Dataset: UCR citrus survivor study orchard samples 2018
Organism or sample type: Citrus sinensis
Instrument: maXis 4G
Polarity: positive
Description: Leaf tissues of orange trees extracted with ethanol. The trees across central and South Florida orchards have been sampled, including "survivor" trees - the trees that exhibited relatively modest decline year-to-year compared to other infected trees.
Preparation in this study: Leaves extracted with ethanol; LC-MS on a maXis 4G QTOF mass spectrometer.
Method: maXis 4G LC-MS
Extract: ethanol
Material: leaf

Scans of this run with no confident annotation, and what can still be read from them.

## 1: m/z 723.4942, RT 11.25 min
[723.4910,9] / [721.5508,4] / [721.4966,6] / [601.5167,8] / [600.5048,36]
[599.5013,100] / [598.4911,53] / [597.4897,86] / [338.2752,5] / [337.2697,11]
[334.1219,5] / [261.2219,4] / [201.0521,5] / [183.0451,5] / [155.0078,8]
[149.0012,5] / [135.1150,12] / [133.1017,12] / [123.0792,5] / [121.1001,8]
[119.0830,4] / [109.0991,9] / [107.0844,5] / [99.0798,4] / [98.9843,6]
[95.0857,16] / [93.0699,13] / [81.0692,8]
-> Ion formula C41H72O8P+; adduct and structure open. This scan alone may not settle the call.

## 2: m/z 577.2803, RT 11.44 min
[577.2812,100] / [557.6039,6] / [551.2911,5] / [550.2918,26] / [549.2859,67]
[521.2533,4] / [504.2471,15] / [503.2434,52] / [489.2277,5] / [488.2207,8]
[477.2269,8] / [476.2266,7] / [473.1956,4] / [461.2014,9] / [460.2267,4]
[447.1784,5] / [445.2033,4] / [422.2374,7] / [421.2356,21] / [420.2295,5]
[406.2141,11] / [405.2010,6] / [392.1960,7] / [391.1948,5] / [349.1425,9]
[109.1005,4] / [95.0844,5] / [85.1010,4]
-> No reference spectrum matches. Formula: undetermined. Precursor loses CO to 549.2859. By mass alone: 109.1005 C8H13+, 85.1010 C6H13+.

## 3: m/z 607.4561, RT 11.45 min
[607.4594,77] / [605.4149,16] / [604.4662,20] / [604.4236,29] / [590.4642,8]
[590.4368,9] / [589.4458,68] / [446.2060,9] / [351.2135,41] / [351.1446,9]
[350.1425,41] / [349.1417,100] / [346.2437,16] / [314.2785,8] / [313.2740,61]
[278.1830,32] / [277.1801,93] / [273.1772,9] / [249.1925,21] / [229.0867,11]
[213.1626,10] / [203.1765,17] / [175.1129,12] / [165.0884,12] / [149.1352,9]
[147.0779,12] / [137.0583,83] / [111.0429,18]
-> Ion formula C36H63O7+; adduct and structure open. This scan alone may not settle the call.

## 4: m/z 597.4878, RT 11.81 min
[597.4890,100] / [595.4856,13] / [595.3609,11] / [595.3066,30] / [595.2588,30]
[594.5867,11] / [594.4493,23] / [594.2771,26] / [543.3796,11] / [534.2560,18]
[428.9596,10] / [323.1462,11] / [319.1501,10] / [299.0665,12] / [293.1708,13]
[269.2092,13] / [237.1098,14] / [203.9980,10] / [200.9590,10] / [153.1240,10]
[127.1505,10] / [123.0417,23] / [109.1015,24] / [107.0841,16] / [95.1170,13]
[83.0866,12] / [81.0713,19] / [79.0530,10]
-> Ion formula probably C39H65O4+.

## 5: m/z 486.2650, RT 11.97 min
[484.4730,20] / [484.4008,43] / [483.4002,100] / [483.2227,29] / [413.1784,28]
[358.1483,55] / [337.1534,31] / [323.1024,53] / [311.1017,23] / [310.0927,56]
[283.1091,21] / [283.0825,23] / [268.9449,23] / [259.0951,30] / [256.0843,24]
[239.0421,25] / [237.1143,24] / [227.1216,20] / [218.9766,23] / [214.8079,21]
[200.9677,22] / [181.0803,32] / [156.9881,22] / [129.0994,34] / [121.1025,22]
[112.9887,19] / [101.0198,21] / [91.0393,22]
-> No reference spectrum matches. Formula: undetermined. By mass alone: 91.0393 C3H7O3+.

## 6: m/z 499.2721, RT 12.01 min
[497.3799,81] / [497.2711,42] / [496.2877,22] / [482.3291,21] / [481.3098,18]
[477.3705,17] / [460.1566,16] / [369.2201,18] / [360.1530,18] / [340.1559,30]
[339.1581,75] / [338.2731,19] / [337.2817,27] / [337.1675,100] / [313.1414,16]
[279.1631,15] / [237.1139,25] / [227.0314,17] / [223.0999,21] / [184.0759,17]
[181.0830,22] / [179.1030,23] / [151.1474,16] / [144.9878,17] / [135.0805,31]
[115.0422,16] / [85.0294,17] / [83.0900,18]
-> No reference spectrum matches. Formula: undetermined. By mass alone: 151.1474 C11H19+, 135.0805 C9H11O+.

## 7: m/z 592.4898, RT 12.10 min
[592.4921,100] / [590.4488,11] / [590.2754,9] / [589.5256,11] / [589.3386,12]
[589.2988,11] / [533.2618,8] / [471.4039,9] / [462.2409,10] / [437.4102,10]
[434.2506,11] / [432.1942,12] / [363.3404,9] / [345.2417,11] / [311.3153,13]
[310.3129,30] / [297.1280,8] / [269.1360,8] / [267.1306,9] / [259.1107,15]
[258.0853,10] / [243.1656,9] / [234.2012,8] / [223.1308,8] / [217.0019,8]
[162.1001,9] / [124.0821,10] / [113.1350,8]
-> Ion formula C34H67NNaO5+; adduct and structure open. Another ion of the same compound would help confirm this.

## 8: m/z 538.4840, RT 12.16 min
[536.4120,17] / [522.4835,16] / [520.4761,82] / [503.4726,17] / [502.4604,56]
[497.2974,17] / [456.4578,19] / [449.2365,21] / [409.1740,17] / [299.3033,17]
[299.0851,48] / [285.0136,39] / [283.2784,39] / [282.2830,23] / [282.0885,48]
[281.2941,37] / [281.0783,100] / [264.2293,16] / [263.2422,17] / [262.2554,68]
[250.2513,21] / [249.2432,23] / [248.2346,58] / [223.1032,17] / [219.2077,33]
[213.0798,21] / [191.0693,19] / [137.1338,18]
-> Ion formula C33H64NO4+; adduct and structure open. This scan alone may not settle the call.

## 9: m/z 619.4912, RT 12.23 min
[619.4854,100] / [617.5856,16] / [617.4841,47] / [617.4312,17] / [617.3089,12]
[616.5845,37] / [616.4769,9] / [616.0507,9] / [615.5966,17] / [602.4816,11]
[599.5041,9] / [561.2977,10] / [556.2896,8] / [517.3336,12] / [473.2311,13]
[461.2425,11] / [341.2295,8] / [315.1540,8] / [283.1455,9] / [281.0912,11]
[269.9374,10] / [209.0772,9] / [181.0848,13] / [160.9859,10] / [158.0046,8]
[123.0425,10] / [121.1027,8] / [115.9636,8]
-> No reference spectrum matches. Formula: undetermined.

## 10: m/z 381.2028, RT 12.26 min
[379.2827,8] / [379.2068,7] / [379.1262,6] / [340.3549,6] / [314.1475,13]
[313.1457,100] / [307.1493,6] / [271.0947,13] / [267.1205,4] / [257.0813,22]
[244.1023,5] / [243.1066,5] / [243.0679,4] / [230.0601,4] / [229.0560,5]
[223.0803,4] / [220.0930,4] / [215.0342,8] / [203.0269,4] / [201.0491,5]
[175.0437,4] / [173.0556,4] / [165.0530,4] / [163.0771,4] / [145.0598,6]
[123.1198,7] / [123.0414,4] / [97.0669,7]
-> Ion formula probably C22H30NaO4+. This scan alone may not settle the call.

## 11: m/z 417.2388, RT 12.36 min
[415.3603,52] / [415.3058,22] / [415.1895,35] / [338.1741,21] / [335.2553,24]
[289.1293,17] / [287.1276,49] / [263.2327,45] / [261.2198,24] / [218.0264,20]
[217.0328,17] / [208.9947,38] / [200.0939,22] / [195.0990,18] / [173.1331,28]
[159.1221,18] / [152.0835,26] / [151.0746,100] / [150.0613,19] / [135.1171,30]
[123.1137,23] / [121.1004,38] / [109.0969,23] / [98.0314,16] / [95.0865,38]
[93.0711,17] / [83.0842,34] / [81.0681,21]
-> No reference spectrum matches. Formula: undetermined. By mass alone: 135.1171 C10H15+, 121.1004 C9H13+.

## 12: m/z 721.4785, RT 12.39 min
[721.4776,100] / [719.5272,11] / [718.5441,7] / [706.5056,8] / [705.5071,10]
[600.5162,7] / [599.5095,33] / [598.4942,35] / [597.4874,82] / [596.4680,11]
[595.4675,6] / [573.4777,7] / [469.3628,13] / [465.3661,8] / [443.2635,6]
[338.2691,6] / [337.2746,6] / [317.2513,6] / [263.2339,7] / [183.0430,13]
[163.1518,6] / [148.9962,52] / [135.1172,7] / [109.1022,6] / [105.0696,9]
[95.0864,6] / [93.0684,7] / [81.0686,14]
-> C41H70O8P+; most likely C41H69O8P as [M+H]+. No structure assigned. This scan alone may not settle the call.
Possible structures for C41H69O8P [M+H]+ (probability): CCC=CCC=CCC=CCCCCCCCC(=O)OCC(COP(=O)(O)OCC)OC(=O)CCCCCCCC=CCC=CCC=CCC, p=12%; CCC=CCC=CCC=CCC=CCCCCC(=O)OC(COC(=O)CCCCCCCC=CCC=CCCCCC)COP(=O)(O)OCC, p=9%; CCC=CCC=CCC=CCC=CCC=CCCCCCC(=O)OC(COC(=O)CCCCCCCC=CCCCC)COP(=O)(O)OCC, p=8%; CCC=CCC=CCC=CCC=CCCCCCCC(=O)OC(COC(=O)CCCCCCCC=CCC=CCCC)COP(=O)(O)OCC, p=6%; CCC=CCC=CCC=CCCCCCCCCCC(=O)OC(COC(=O)CCCCCC=CCC=CCC=CCC)COP(=O)(O)OCC, p=5%; none of these, p=60%

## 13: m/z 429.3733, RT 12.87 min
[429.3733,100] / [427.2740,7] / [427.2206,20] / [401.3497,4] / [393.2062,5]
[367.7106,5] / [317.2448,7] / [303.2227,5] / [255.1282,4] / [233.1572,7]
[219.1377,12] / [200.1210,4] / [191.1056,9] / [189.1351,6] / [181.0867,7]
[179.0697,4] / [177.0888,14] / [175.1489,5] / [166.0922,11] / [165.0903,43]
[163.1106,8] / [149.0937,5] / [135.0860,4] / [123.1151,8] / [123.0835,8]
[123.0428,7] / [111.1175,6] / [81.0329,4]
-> Ion formula probably C29H49O2+.

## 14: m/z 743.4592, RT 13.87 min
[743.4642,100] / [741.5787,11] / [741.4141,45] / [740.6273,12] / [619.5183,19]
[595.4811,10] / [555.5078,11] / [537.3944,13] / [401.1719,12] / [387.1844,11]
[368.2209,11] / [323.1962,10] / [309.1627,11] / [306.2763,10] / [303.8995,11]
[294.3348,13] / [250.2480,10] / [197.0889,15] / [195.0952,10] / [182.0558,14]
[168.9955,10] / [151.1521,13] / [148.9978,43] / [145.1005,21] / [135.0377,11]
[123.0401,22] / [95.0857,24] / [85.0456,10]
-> Ion formula probably C41H69NaO8P+. Another ion of the same compound would help confirm this.

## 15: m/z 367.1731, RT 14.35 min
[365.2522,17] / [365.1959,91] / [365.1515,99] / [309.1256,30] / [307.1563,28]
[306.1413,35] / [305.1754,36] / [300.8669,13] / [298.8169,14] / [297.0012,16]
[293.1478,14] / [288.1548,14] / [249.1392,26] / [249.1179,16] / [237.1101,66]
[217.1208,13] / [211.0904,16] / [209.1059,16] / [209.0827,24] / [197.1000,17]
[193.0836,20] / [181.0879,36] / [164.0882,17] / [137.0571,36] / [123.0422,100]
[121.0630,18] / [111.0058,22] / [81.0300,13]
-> Ion formula probably C17H28NaO7+. The call may need more than this one scan.

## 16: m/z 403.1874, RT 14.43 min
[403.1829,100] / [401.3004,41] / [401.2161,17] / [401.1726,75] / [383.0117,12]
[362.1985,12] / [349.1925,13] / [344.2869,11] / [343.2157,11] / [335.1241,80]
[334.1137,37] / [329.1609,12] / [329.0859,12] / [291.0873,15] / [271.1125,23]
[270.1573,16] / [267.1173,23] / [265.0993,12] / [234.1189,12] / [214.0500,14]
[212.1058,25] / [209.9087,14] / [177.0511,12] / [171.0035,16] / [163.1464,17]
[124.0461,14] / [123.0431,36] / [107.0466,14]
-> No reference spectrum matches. Formula: undetermined. Precursor loses C5H8 to 335.1241.

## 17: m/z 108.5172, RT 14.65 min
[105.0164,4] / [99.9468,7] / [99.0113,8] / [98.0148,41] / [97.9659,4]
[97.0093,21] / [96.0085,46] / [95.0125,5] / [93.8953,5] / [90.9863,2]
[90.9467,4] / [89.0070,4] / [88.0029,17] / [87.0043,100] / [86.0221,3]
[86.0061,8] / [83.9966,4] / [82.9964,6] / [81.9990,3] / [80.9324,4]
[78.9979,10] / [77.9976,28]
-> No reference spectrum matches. Formula: undetermined.

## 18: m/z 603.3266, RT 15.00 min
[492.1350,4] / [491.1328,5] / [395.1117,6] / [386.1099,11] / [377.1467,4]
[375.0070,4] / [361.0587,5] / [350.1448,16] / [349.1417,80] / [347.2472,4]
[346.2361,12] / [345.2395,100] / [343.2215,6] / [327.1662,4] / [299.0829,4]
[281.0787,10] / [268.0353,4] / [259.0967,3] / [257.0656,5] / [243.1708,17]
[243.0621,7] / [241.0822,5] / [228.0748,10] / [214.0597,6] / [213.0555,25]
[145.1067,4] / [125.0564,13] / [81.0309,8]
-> Ion formula probably C35H48NaO7+.

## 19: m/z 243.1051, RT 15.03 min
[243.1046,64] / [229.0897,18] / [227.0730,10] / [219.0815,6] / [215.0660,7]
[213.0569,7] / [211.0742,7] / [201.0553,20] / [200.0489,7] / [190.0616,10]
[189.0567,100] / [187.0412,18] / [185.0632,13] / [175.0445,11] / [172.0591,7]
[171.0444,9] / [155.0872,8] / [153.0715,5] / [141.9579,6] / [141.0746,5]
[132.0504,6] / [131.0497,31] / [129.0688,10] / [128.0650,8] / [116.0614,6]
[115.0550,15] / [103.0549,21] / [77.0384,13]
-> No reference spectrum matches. Formula: undetermined. Precursor loses C4H8 to 187.0412. By mass alone: 77.0384 C6H5+.
